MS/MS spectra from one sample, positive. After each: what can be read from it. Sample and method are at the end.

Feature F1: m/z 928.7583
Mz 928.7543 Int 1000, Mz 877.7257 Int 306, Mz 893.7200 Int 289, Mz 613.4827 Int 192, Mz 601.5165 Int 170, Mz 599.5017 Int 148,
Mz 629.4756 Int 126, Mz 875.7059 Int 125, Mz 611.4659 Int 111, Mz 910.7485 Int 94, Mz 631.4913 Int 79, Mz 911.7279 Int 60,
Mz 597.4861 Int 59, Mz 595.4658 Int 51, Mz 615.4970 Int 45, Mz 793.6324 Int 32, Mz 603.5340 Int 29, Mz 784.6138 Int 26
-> Ion formula C57H102NO8+; adduct and structure open. Retention 8.7 min.
Peaks:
  m/z 928.7543 C57H102NO8+ precursor
  m/z 911.7279 C57H99O8+ (loss of NH3)
  m/z 910.7485 C57H100NO7+ (loss of H2O)
  m/z 893.7200 C57H97O7+ (loss of H2O + NH3)
  m/z 875.7059 C57H95O6+ (loss of 2 H2O + NH3)
  m/z 784.6138 C48H82NO7+ (loss of C9H20O)
  m/z 631.4913 C39H67O6+
  m/z 629.4756 C39H65O6+
  m/z 615.4970 C39H67O5+
  m/z 613.4827 C39H65O5+
  m/z 611.4659 C39H63O5+
  m/z 603.5340 C39H71O4+
  m/z 601.5165 C39H69O4+
  m/z 599.5017 C39H67O4+
  m/z 597.4861 C39H65O4+

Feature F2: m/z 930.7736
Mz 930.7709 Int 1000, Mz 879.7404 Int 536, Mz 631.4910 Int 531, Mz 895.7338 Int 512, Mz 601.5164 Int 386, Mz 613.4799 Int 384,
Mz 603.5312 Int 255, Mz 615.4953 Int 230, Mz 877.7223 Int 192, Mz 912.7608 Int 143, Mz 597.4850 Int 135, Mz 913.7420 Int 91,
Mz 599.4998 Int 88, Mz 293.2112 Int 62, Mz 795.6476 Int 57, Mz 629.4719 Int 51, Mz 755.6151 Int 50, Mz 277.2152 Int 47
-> Ion formula C57H104NO8+; adduct and structure open. Class: Glycerolipids. Retention 8.9 min.
Peaks:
  m/z 930.7709 C57H104NO8+ precursor
  m/z 913.7420 C57H101O8+ (loss of NH3)
  m/z 912.7608 C57H102NO7+ (loss of H2O)
  m/z 895.7338 C57H99O7+ (loss of H2O + NH3)
  m/z 877.7223 C57H97O6+ (loss of 2 H2O + NH3)
  m/z 755.6151 C48H83O6+ (loss of C9H21NO2)
  m/z 631.4910 C39H67O6+
  m/z 629.4719 C39H65O6+
  m/z 615.4953 C39H67O5+
  m/z 613.4799 C39H65O5+
  m/z 603.5312 C39H71O4+
  m/z 601.5164 C39H69O4+
  m/z 599.4998 C39H67O4+
  m/z 597.4850 C39H65O4+
  m/z 293.2112 C18H29O3+
  m/z 277.2152 C18H29O2+

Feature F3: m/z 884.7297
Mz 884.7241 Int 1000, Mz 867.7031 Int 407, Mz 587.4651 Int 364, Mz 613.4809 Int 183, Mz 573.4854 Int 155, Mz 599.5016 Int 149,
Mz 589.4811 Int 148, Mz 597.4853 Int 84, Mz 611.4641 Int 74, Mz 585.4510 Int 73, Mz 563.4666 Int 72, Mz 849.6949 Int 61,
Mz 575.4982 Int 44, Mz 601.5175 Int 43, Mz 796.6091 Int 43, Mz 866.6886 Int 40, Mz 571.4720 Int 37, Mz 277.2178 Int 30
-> Neutral losses: NH3 to 867.7031, H2O + NH3 to 849.6949. No confident formula. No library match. Retention 8.8 min.

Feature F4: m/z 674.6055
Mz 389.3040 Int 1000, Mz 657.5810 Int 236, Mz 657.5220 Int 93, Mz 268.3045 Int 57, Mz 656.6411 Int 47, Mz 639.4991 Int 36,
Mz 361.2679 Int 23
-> C43H80NO4+; most likely C43H76O4 as [M+NH4]+. No structure assigned. Class: Glycerolipids. Retention 8.7 min.
Peaks:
  m/z 657.5810 C43H77O4+ (loss of NH3)
  m/z 389.3040 C25H41O3+

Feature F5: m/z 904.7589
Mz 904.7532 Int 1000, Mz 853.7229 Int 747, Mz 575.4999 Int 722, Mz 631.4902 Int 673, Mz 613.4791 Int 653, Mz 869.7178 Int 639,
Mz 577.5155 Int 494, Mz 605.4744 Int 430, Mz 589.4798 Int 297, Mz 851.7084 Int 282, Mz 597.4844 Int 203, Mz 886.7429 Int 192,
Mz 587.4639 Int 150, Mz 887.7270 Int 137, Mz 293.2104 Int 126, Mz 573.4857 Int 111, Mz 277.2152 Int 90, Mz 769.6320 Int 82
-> Ion formula C55H102NO8+; adduct and structure open. Class: Glycerolipids. Retention 8.9 min.
Peaks:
  m/z 904.7532 C55H102NO8+ precursor
  m/z 887.7270 C55H99O8+ (loss of NH3)
  m/z 886.7429 C55H100NO7+ (loss of H2O)
  m/z 869.7178 C55H97O7+ (loss of H2O + NH3)
  m/z 851.7084 C55H95O6+ (loss of 2 H2O + NH3)
  m/z 631.4902 C39H67O6+
  m/z 605.4744 C37H65O6+
  m/z 589.4798 C37H65O5+
  m/z 587.4639 C37H63O5+
  m/z 577.5155 C37H69O4+
  m/z 575.4999 C37H67O4+
  m/z 573.4857 C37H65O4+
  m/z 293.2104 C18H29O3+
  m/z 277.2152 C18H29O2+

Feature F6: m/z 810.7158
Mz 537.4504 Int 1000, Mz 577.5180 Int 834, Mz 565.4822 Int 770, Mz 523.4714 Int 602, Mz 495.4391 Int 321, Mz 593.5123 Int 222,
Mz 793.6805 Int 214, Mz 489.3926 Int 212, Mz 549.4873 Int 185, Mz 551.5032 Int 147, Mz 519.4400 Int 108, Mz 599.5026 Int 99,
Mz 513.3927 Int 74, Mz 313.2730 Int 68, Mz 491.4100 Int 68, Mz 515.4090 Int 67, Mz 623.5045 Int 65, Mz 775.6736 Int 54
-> Tentative composition C49H96NO7+. Retention 8.9 min.
Peaks:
  m/z 593.5123 C37H69O5+
  m/z 577.5180 C37H69O4+
  m/z 565.4822 C35H65O5+
  m/z 551.5032 C35H67O4+
  m/z 549.4873 C35H65O4+
  m/z 537.4504 C33H61O5+
  m/z 523.4714 C33H63O4+
  m/z 495.4391 C31H59O4+
  m/z 313.2730 C19H37O3+

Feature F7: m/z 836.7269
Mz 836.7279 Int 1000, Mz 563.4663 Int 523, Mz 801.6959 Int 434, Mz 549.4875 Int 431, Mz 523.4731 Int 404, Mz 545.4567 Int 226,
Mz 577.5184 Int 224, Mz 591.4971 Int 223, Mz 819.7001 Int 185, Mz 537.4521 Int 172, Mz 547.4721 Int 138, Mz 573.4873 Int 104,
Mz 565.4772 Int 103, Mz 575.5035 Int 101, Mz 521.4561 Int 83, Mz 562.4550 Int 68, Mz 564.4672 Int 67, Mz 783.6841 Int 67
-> Tentative composition C51H98NO7+. Retention 8.9 min.
Peaks:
  m/z 836.7279 C51H98NO7+ precursor
  m/z 819.7001 C51H95O7+ (loss of NH3)
  m/z 801.6959 C51H93O6+ (loss of H2O + NH3)
  m/z 783.6841 C51H91O5+ (loss of 2 H2O + NH3)
  m/z 591.4971 C37H67O5+
  m/z 577.5184 C37H69O4+
  m/z 575.5035 C37H67O4+
  m/z 563.4663 C35H63O5+
  m/z 549.4875 C35H65O4+
  m/z 547.4721 C35H63O4+
  m/z 537.4521 C33H61O5+
  m/z 523.4731 C33H63O4+
  m/z 521.4561 C33H61O4+

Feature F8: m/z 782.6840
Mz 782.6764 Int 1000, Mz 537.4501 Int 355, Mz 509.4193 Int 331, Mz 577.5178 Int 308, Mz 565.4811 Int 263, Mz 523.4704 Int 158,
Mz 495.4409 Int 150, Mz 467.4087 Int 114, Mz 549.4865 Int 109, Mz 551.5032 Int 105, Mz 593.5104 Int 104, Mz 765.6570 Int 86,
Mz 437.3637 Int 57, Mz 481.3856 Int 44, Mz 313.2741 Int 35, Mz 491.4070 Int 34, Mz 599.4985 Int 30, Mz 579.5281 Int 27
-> Neutral losses: NH3 to 765.6570. No confident formula. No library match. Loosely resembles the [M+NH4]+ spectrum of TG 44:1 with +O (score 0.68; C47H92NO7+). Retention 8.6 min.

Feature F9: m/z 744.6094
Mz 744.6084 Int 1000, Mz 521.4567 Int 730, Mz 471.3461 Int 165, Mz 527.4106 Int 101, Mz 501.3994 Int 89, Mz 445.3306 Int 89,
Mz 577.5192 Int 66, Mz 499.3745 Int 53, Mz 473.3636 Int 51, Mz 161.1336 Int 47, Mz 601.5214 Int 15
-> Tentative composition C46H82NO6+. Retention 8.8 min.
Peaks:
  m/z 744.6084 C46H82NO6+ precursor
  m/z 577.5192 C37H69O4+ (loss of C9H13NO2)
  m/z 527.4106 C34H55O4+
  m/z 521.4567 C33H61O4+
  m/z 499.3745 C32H51O4+
  m/z 473.3636 C30H49O4+
  m/z 471.3461 C30H47O4+
  m/z 445.3306 C28H45O4+
  m/z 161.1336 C12H17+

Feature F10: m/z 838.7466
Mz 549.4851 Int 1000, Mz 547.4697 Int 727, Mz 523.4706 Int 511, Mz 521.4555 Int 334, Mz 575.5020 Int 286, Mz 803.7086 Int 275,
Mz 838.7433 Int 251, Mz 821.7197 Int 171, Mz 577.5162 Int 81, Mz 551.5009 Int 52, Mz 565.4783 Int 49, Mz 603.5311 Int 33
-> C51H100NO7+; most likely C51H96O7 as [M+NH4]+. No structure assigned. Class: Glycerolipids. Retention 8.9 min.
Peaks:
  m/z 838.7433 C51H100NO7+ precursor
  m/z 821.7197 C51H97O7+ (loss of NH3)
  m/z 803.7086 C51H95O6+ (loss of H2O + NH3)
  m/z 577.5162 C37H69O4+
  m/z 565.4783 C35H65O5+
  m/z 551.5009 C35H67O4+
  m/z 549.4851 C35H65O4+
  m/z 523.4706 C33H63O4+
  m/z 521.4555 C33H61O4+

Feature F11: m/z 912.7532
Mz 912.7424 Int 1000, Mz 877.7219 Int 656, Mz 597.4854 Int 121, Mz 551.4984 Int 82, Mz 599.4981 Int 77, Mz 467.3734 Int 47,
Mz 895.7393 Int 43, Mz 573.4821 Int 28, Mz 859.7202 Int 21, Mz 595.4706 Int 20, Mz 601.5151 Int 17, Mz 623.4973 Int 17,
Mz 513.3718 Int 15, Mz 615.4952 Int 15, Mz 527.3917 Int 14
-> C57H102NO7+; most likely C57H98O7 as [M+NH4]+. No structure assigned. A better scan would help confirm this. Retention 8.6 min.
Peaks:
  m/z 895.7393 C57H99O7+ (loss of NH3)
  m/z 877.7219 C57H97O6+ (loss of H2O + NH3)
  m/z 599.4981 C39H67O4+
  m/z 597.4854 C39H65O4+
  m/z 551.4984 C35H67O4+
  m/z 467.3734 C28H51O5+

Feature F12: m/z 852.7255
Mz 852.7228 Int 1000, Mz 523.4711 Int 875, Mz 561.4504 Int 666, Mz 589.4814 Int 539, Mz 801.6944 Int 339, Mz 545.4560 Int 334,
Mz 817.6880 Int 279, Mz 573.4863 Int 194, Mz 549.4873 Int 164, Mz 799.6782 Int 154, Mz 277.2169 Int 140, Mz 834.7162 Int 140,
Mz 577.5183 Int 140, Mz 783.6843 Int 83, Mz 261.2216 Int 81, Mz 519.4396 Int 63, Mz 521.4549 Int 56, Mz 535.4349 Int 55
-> Tentative composition C51H98NO8+. Retention 8.7 min.

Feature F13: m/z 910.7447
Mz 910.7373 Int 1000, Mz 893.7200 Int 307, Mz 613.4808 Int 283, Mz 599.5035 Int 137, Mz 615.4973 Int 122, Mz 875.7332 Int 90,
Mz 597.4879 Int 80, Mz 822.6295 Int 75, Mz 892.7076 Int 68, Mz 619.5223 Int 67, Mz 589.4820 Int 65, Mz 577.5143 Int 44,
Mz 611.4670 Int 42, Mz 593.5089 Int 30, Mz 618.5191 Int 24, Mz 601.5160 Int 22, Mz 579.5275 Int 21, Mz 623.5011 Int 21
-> Neutral losses: NH3 to 893.7200. No confident formula. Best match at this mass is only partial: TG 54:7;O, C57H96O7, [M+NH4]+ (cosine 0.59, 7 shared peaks). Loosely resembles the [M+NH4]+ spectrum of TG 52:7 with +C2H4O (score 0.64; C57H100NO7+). Retention 8.9 min.

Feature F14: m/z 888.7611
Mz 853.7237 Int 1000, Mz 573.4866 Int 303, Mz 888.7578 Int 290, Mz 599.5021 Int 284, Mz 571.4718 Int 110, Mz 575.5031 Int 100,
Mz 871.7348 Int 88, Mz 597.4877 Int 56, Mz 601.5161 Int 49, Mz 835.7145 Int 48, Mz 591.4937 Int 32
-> C55H102NO7+; most likely C55H98O7 as [M+NH4]+. No structure assigned. Class: Glycerolipids. Retention 8.8 min.
Peaks:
  m/z 888.7578 C55H102NO7+ precursor
  m/z 871.7348 C55H99O7+ (loss of NH3)
  m/z 853.7237 C55H97O6+ (loss of H2O + NH3)
  m/z 835.7145 C55H95O5+ (loss of 2 H2O + NH3)
  m/z 601.5161 C39H69O4+
  m/z 599.5021 C39H67O4+
  m/z 575.5031 C37H67O4+
  m/z 573.4866 C37H65O4+
  m/z 571.4718 C37H63O4+

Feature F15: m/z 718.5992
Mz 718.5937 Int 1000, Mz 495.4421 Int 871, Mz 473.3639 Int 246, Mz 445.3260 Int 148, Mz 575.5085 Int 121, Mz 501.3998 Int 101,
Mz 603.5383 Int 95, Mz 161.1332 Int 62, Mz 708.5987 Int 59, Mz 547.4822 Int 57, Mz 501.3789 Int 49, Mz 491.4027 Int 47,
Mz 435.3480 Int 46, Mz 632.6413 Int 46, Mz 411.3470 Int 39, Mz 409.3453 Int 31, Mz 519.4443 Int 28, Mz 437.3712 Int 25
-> Tentative composition C44H80NO6+. A better scan would help confirm this. Retention 8.8 min.
Peaks:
  m/z 718.5937 C44H80NO6+ precursor
  m/z 603.5383 C39H71O4+ (loss of C5H9NO2)
  m/z 495.4421 C31H59O4+
  m/z 473.3639 C30H49O4+
  m/z 435.3480 C27H47O4+
  m/z 411.3470 C25H47O4+
  m/z 161.1332 C12H17+

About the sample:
Sample origin: Homo sapiens
Run details: method: positive ion mode; time: 7 days; dose: 1 uM; material: white adipose tissue
Data set: Metabolomics Workbench ST000675 - GNPS - Effects of rosiglitazone treatment on lipid composition
Accession: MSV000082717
